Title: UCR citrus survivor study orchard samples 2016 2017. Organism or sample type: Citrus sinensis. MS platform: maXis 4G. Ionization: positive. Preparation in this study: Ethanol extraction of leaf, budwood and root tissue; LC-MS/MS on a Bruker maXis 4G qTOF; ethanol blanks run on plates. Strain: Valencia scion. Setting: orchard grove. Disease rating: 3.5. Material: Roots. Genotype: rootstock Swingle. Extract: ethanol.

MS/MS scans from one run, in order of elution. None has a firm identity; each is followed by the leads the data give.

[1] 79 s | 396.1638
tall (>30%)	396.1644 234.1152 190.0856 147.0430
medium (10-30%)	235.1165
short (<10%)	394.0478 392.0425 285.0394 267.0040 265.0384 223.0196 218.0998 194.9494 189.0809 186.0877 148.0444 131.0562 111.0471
The ion is C19H26NO8+. A better scan would help confirm this.

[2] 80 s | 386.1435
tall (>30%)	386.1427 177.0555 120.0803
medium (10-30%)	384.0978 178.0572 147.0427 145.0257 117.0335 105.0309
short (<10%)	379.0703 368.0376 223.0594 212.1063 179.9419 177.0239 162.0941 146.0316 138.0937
Likely formula C17H23NO9 ([M+H]+, ion C17H24NO9+). A better scan would help confirm this. Estimated probability 0.87.
Peak assignments: 117.0335 = C8H5O+; 120.0803 = C8H10N+; 147.0427 = C9H7O2+; 177.0555 = C10H9O3+; 212.1063 = C14H14NO+; 223.0594 = C11H11O5+; 386.1427 = C17H24NO9+ (precursor)
Possible structures for C17H23NO9 [M+H]+ (probability): NCCc1ccc(OC2OC(COC(=O)CC(=O)O)C(O)C(O)C2O)cc1 (in silico), p=16%; something else, p=84%

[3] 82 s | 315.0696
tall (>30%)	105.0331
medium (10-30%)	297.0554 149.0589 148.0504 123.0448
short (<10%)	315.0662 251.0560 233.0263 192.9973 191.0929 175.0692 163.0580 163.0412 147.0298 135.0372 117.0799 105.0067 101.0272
Tentative composition C13H15O9+. A better scan would help confirm this. Estimated probability 0.78.
Peak assignments: 105.0331 = C7H5O+; 123.0448 = C7H7O2+; 149.0589 = C9H9O2+; 163.0580 = C6H11O5+; 192.9973 = C5H5O8+; 233.0263 = C8H9O8+ loss of C5H6O; 251.0560 = C12H11O6+ loss of CH2O2 + H2O; 315.0662 = C13H15O9+ (precursor)

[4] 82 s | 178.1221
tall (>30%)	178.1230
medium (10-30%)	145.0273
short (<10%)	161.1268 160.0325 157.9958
The ion is C11H16NO+. A better scan would help confirm this.

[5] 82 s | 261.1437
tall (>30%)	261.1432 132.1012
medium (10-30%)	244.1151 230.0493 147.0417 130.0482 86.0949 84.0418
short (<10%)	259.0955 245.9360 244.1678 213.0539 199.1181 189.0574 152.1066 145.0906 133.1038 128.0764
[M+H]+ of C11H20N2O5; a weak lead is gamma-Glutamylleucine, CC(C)CC(NC(=O)CCC(N)C(=O)O)C(=O)O or something close to it. Class: Carboxylic acids and derivatives. Estimated probability 0.57.
Peak assignments: 86.0949 = C5H12N+; 130.0482 = C5H8NO3+; 132.1012 = C6H14NO2+; 152.1066 = C9H14NO+; 244.1151 = C11H18NO5+ loss of NH3; 261.1432 = C11H21N2O5+ (precursor)
Possible structures for C11H20N2O5 [M+H]+ (probability): gamma-Glutamylleucine, CC(C)CC(NC(=O)CCC(N)C(=O)O)C(=O)O, p=31%; gamma-Glu-Ile, CCC(C)C(NC(=O)CCC(N)C(=O)O)C(=O)O, p=27%; 2-[[(4S)-4-amino-4-carboxybutanoyl]amino]hexanoic acid, CCCCC(NC(=O)CCC(N)C(=O)O)C(=O)O, p=7%; something else, p=35%

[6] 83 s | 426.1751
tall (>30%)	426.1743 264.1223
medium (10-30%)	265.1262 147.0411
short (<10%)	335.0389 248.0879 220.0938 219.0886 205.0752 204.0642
Likely formula C20H27NO9 ([M+H]+, ion C20H28NO9+). Estimated probability 0.84.
Peak assignments: 204.0642 = C11H10NO3+; 264.1223 = C14H18NO4+; 426.1743 = C20H28NO9+ (precursor)

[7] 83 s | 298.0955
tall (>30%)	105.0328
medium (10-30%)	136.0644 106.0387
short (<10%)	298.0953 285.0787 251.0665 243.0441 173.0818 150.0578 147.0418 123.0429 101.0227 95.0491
[M+H]+ of C11H15N5O3S, probably 5'-methylthioadenosine, CSCC1OC(n2cnc3c(N)ncnc32)C(O)C1O. A better scan would help confirm this. Estimated probability 0.73.
Peak assignments: 105.0328 = C7H5O+; 123.0429 = C7H7O2+; 298.0953 = C11H16N5O3S+ (precursor)
Possible structures for C11H15N5O3S [M+H]+ (probability): 5'-methylthioadenosine, CSCC1OC(n2cnc3c(N)ncnc32)C(O)C1O, p=73%; something else, p=27%

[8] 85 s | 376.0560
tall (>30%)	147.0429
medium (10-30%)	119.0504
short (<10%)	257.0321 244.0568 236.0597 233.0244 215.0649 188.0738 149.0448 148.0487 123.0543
Formula: undetermined. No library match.

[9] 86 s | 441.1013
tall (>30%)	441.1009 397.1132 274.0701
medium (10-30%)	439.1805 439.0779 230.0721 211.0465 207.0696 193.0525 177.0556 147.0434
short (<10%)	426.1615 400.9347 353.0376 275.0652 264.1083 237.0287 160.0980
Tentative composition C17H22NaO12+. A better scan would help confirm this.

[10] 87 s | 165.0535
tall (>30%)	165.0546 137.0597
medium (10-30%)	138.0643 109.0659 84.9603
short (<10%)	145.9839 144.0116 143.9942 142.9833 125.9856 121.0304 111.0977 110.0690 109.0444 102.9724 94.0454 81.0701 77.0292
The ion is C9H9O3+. A better scan would help confirm this.

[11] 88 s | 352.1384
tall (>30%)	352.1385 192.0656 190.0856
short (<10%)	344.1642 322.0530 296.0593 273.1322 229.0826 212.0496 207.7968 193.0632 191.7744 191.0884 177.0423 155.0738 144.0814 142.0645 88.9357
Tentative composition C17H22NO7+. Estimated probability 0.68.
Peak assignments: 144.0814 = C10H10N+; 190.0856 = C11H12NO2+; 192.0656 = C10H10NO3+; 193.0632 = C14H9O+; 352.1385 = C17H22NO7+ (precursor)

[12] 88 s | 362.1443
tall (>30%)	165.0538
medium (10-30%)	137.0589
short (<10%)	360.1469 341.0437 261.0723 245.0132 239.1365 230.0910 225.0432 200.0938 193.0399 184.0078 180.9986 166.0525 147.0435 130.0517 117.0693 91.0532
Tentative composition C15H24NO9+. This ion alone may not settle the call. Estimated probability 0.71.
Peak assignments: 91.0532 = C7H7+; 137.0589 = C8H9O2+; 147.0435 = C9H7O2+; 165.0538 = C9H9O3+; 180.9986 = C4H5O8+; 261.0723 = C14H13O5+

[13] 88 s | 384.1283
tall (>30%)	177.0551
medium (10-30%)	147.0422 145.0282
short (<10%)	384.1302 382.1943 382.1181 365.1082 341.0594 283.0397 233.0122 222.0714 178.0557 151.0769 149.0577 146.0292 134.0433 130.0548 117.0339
Tentative composition C17H22NO9+. A better scan would help confirm this. Estimated probability 0.82.
Peak assignments: 117.0339 = C8H5O+; 145.0282 = C9H5O2+; 147.0422 = C9H7O2+; 149.0577 = C9H9O2+; 177.0551 = C10H9O3+; 384.1302 = C17H22NO9+ (precursor)

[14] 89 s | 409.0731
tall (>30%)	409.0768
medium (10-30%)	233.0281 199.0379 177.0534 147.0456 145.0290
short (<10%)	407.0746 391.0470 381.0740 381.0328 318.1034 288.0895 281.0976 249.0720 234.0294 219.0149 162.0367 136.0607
Ranked ion formulas (unconfirmed): C14H21N2O8S2+ (score 0.21, explains 89%). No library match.

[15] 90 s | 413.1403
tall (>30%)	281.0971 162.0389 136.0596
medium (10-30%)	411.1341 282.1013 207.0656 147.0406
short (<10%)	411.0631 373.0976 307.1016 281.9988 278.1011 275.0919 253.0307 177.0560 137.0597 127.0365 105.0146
[M+H]+ of C15H20N6O8, probably N6-Threonylcarbamoyladenosine, CC(O)C(NC(=O)Nc1ncnc2c1ncn2C1OC(CO)C(O)C1O)C(=O)O. Class: Purine nucleosides. Estimated probability 0.75.
Peak assignments: 136.0596 = C4H10NO4+; 137.0597 = C8H9O2+; 253.0307 = C7H5N6O5+; 307.1016 = C13H15N4O5+
Possible structures for C15H20N6O8 [M+H]+ (probability): N6-Threonylcarbamoyladenosine, CC(O)C(NC(=O)Nc1ncnc2c1ncn2C1OC(CO)C(O)C1O)C(=O)O, p=75%; CC(O)C(N)C(=O)OC(=O)Nc1ncnc2c1ncn2C1OC(CO)C(O)C1O, p=4%; something else, p=21%

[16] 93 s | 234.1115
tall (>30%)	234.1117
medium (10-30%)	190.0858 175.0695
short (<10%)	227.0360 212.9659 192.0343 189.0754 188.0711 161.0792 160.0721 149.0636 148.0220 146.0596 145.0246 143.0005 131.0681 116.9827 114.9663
Tentative composition C13H16NO3+.

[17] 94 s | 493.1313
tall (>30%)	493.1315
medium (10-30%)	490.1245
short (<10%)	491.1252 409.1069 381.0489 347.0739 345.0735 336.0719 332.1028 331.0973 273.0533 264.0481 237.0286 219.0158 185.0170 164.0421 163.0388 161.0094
The ion is C21H26NaO12+.

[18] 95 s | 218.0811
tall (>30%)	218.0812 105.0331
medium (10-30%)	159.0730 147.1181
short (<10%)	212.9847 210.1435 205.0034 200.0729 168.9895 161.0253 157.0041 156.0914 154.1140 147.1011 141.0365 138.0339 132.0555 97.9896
Tentative composition C12H12NO3+.

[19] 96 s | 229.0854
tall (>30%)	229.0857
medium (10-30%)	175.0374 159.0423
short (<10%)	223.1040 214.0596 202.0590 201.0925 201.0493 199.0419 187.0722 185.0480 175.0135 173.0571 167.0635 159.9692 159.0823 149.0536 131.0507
The ion is C14H13O3+.

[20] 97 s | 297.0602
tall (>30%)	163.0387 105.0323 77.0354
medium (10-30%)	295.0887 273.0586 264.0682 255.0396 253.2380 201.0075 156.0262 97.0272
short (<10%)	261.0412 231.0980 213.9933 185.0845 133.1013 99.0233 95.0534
Tentative composition C13H13O8+. Estimated probability 0.53.
Peak assignments: 97.0272 = C5H5O2+; 105.0323 = C7H5O+; 163.0387 = C9H7O3+

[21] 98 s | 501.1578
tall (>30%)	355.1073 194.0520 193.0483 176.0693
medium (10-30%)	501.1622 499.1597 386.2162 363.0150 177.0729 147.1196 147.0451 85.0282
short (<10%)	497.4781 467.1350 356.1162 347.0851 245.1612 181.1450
Likely formula C22H28O13 ([M+H]+, ion C22H29O13+).

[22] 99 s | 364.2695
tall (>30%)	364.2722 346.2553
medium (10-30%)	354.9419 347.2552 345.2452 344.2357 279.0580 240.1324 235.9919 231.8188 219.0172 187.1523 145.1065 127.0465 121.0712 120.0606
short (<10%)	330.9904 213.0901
Losses from the precursor: H2O to 346.2553. By mass alone: 145.1065 C5H13N4O+. Ranked ion formulas (unconfirmed): C18H38NO6+ (score 0.45, explains 18%). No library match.

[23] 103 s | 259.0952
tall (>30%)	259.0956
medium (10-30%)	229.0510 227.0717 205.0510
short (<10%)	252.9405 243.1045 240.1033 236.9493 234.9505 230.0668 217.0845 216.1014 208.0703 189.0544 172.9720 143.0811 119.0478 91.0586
The ion is C15H15O4+. A better scan would help confirm this.

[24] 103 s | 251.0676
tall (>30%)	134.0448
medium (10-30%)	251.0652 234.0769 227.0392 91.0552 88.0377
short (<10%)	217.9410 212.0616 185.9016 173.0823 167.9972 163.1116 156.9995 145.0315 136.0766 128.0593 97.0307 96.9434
By mass alone: 88.0377 C3H6NO2+. Ranked ion formulas (unconfirmed): C11H11N2O5+ (score 0.10, explains 40%). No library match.

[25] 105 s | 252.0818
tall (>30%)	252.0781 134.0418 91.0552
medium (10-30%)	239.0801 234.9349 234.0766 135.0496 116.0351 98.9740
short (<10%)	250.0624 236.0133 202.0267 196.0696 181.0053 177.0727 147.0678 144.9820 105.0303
Formula: undetermined. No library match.
